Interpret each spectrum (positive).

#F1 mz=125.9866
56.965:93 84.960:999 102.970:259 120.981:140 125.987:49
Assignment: Reads as calcium adduct ion (CaC3H4NO2+). tR 3.1 min.

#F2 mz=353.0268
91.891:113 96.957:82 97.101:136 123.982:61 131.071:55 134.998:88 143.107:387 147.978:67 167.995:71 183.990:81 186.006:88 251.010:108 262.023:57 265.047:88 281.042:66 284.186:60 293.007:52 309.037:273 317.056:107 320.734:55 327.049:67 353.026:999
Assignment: Mass differences fit CO2 to 309.037, C2H4O2 to 293.007. Small ions: 143.107 C8H15O2+, 131.071 C6H11O3+, 97.101 C7H13+. tR 3.3 min.

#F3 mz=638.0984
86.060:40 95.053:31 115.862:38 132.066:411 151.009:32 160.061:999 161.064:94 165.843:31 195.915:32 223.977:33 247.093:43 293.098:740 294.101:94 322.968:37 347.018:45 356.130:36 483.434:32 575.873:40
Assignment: Small ions: 160.061 C6H10NO4+, 132.066 C5H10NO3+. tR 3.1 min.

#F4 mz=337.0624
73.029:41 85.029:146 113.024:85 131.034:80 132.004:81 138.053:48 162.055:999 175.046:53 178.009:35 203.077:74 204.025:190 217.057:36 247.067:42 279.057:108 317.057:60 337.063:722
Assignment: Small ions: 131.034 C5H7O4+, 113.024 C5H5O3+, 85.029 C4H5O2+. tR 3.1 min.

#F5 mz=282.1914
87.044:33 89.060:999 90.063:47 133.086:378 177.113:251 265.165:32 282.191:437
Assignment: Likely 18-Crown-6, C1COCCOCCOCCOCCOCCO1 (C12H24O6, [M+NH4]+). tR 3.3 min.
Structure candidates for C12H24O6 [M+NH4]+, most likely first: 18-Crown-6, C1COCCOCCOCCOCCOCCO1 0.79; other 0.21
Fragment ions: 89.060: C4H9O2+; 133.086: C6H13O3+; 177.113: C8H17O4+; 282.191: C12H28NO6+ precursor

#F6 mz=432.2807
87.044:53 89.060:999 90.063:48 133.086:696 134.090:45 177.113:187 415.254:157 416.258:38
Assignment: Likely Nonaethylene glycol, OCCOCCOCCOCCOCCOCCOCCOCCOCCO (C18H38O10, [M+NH4]+). Likely class: Organooxygen compounds. tR 3.3 min.
Structure candidates for C18H38O10 [M+NH4]+, most likely first: Nonaethylene glycol, OCCOCCOCCOCCOCCOCCOCCOCCOCCO 0.88; other 0.12
Fragment ions: 87.044: C4H7O2+; 89.060: C4H9O2+ from *CCOCCO; 133.086: C6H13O3+ from *CCOCCOCCO; 177.113: C8H17O4+ from *CCOCCOCCOCCO; 415.254: C18H39O10+ (NH3 lost)

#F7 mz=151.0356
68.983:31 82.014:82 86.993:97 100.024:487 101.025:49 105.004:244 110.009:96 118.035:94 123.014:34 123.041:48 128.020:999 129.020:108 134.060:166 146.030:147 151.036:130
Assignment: Reads as magnesium adduct ion (MgC5H7N2O2+). tR 3.2 min.

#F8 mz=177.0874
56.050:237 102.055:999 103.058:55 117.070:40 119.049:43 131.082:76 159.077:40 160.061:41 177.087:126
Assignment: Likely Ethylenediaminediacetic acid, O=C(O)CNCCNCC(=O)O (C6H12N2O4, [M+H]+). tR 3.1 min.
Structure candidates for C6H12N2O4 [M+H]+, most likely first: Ethylenediaminediacetic acid, O=C(O)CNCCNCC(=O)O 0.72; 2-[2-aminoethyl(carboxymethyl)amino]acetic acid, NCCN(CC(=O)O)CC(=O)O 0.11; other 0.17
Fragment ions: 56.050: C3H6N+; 102.055: C4H8NO2+ from *CCNCC(=O)O; 131.082: C5H11N2O2+ (CH2O2 lost); 159.077: C6H11N2O3+ (H2O lost); 160.061: C6H10NO4+ (NH3 lost); 177.087: C6H13N2O4+ precursor

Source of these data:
Source: Rattus norvegicus
Instrument: Q Exactive
Sex: male
Title: Nicotine Feeding Response Metabolomics
Repository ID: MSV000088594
